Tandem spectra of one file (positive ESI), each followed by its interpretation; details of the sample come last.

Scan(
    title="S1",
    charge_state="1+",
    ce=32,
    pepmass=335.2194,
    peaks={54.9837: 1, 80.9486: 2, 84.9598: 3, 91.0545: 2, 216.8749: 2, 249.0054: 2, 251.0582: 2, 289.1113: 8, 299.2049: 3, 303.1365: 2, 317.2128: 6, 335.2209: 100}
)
Best ion formula, uncertain: C18H32NaO4+. This scan alone may not settle the call. The spectrum may be mixed. tR 826 s.

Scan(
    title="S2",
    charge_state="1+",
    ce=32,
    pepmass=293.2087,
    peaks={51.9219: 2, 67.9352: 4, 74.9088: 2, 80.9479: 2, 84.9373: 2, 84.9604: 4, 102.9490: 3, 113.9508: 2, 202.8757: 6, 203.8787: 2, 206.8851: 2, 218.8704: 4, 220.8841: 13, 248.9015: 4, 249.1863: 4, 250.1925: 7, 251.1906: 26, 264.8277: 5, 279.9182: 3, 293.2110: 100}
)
Reads as inorganic or metal-containing ion. This scan alone may not settle the call. (p = 0.78). tR 827 s.

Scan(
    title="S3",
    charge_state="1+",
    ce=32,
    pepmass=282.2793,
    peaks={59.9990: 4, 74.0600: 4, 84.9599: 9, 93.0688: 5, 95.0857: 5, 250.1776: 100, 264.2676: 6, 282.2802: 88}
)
Ion formula C18H36NO+; adduct and structure open. This scan alone may not settle the call. The spectrum may be mixed. tR 827 s.

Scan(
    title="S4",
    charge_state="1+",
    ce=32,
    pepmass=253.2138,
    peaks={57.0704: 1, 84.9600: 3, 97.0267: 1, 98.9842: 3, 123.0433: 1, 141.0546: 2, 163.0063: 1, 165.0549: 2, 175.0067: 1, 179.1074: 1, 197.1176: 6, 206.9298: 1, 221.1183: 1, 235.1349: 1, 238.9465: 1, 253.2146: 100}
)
By mass alone: 57.0704 C4H9+. tR 827 s.

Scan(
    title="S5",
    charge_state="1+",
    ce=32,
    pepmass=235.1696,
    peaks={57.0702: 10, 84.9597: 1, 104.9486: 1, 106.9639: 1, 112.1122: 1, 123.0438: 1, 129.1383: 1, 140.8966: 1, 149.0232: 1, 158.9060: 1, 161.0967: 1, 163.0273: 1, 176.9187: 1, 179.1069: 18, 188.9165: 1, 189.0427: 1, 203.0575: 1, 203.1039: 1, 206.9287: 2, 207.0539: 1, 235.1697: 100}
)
Ion C15H23O2+, likely [M+H]+ of C15H22O2; structure open. This scan alone may not settle the call. (p = 0.73) The spectrum may be mixed. tR 828 s.
Fragment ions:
57.0702: C4H9+
123.0438: C7H7O2+
161.0967: C11H13O+ loss of C4H10O
179.1069: C11H15O2+ loss of C4H8
235.1697: C15H23O2+ precursor

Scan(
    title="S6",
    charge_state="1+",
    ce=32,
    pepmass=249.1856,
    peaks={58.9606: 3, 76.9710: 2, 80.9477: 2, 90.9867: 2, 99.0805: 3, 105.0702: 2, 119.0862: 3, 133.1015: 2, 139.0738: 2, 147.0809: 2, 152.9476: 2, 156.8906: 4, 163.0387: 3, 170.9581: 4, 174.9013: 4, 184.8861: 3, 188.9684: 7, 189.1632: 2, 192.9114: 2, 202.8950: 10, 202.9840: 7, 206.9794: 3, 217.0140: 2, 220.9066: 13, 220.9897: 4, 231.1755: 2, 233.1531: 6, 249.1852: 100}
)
Ion formula C16H25O2+; adduct and structure open. This scan alone may not settle the call. The spectrum may be mixed. tR 828 s.

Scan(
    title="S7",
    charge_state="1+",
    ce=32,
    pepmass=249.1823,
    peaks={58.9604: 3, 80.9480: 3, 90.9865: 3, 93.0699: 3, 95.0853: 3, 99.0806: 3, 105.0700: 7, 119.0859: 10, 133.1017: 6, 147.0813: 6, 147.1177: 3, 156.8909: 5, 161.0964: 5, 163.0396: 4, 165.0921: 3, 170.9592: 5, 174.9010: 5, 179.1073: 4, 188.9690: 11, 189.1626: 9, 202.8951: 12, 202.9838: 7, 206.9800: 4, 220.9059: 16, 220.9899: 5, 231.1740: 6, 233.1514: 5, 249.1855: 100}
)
Reads as inorganic or metal-containing ion. (p = 0.80) The spectrum may be mixed. tR 828 s.

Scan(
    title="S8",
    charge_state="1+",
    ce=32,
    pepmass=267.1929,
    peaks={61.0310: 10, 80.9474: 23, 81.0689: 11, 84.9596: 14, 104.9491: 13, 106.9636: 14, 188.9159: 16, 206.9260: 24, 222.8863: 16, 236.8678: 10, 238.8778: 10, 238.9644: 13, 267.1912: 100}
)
Reads as inorganic or metal-containing ion. (p = 0.80) The spectrum may be mixed. tR 829 s.

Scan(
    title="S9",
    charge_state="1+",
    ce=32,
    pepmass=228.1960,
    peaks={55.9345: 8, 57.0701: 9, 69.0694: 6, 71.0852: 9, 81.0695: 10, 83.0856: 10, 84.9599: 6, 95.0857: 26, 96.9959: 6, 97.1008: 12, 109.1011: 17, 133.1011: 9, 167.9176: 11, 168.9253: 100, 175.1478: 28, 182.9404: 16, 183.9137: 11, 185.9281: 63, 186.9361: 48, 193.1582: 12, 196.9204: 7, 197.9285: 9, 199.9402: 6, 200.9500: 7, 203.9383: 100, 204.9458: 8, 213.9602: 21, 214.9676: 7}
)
Best ion formula, uncertain: C13H26NO2+. The call may need more than this one scan. Much of the strong signal is not assigned to this ion. The spectrum may be mixed. tR 829 s.

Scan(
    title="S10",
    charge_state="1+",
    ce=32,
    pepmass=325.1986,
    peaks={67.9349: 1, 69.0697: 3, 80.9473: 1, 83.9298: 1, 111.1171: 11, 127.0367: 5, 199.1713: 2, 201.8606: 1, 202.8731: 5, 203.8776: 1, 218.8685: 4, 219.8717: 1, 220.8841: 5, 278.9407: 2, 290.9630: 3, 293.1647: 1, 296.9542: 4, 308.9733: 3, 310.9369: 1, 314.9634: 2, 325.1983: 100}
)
Ion C16H30NaO5+, likely [M+Na]+ of C16H30O5; structure open. tR 829 s.

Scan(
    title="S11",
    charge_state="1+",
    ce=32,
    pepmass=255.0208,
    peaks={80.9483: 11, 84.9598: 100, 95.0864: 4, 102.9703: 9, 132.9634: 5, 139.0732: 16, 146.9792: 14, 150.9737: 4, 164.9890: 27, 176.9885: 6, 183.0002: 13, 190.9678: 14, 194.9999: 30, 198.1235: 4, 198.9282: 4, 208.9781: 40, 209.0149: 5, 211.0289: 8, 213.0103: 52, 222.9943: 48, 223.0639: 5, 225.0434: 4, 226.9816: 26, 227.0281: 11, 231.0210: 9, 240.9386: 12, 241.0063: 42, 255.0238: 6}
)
Probably not a sample metabolite as such: calcium adduct ion, CaC6H15O6S+. (p = 0.57). tR 829 s.

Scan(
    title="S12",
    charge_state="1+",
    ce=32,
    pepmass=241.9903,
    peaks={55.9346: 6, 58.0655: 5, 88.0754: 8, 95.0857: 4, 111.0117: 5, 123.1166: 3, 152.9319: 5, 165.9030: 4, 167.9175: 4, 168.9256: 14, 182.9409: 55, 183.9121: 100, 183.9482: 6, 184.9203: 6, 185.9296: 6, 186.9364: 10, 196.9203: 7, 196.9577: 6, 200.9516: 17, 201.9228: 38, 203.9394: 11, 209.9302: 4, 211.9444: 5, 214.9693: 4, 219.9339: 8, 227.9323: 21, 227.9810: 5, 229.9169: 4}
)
Reads as inorganic or metal-containing ion. (p = 0.80). tR 829 s.

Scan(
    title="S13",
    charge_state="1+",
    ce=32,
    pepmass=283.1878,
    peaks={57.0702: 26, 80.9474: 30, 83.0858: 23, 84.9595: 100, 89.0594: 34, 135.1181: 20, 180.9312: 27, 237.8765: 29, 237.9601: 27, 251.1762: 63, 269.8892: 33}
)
By mass alone: 89.0594 C4H9O2+, 83.0858 C6H11+, 57.0702 C4H9+. The spectrum may be mixed. tR 830 s.

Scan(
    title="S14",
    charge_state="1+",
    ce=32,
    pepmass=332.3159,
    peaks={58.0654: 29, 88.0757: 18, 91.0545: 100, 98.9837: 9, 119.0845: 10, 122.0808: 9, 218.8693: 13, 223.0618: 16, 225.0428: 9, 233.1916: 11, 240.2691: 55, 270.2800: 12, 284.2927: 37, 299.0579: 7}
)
By mass alone: 122.0808 C4H12NO3+, 91.0545 C7H7+, 88.0757 C4H10NO+, 58.0654 C3H8N+. The spectrum may be mixed. tR 830 s.

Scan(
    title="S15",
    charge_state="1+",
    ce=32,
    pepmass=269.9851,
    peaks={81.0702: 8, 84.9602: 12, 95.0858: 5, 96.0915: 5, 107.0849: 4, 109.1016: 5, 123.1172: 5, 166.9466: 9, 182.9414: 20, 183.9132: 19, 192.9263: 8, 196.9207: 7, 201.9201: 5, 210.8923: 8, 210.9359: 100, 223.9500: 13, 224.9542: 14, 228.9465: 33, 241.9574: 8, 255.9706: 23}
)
Reads as inorganic or metal-containing ion. (p = 0.80). tR 831 s.

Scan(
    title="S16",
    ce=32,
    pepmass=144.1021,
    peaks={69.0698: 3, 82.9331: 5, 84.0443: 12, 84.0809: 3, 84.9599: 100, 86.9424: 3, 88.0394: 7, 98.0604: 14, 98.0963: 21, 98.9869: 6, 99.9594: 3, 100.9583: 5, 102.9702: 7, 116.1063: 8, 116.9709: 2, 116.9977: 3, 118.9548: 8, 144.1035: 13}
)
Ion formula C7H14NO2+; adduct and structure open. Much of the strong signal is not assigned to this ion. tR 831 s.

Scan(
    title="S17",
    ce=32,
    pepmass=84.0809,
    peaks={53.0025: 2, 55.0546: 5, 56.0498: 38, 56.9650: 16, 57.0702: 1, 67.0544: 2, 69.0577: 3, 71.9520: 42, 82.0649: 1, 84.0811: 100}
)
Ion formula C5H10N+; adduct and structure open. This scan alone may not settle the call. The spectrum may be mixed. tR 831 s.

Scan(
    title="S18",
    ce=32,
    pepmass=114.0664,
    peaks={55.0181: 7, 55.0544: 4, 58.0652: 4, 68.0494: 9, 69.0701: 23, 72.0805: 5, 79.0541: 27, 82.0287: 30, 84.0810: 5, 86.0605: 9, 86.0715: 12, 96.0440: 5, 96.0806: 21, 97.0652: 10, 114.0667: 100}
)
Best ion formula, uncertain: C4H8N3O+. The spectrum may be mixed. tR 831 s.

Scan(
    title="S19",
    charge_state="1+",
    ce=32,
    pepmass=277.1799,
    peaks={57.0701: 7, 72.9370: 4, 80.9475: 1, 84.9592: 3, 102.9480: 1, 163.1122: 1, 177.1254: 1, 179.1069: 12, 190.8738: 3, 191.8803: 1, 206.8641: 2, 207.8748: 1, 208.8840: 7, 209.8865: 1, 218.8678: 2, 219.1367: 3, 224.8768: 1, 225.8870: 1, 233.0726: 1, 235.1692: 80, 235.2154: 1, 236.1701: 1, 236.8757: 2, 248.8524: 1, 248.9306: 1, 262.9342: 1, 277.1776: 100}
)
Candidate ion formulas, none certain: C17H25O3+ 0.55. Assuming C17H25O3+: peaks explained: 235.1692 C15H23O2+, 179.1069 C11H15O2+, 57.0701 C4H9+. Neutral losses: C2H2O to 235.1692. tR 832 s.

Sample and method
Mass spectrometer: Thermo Q Exactive HF-X Orbitrap
Preparation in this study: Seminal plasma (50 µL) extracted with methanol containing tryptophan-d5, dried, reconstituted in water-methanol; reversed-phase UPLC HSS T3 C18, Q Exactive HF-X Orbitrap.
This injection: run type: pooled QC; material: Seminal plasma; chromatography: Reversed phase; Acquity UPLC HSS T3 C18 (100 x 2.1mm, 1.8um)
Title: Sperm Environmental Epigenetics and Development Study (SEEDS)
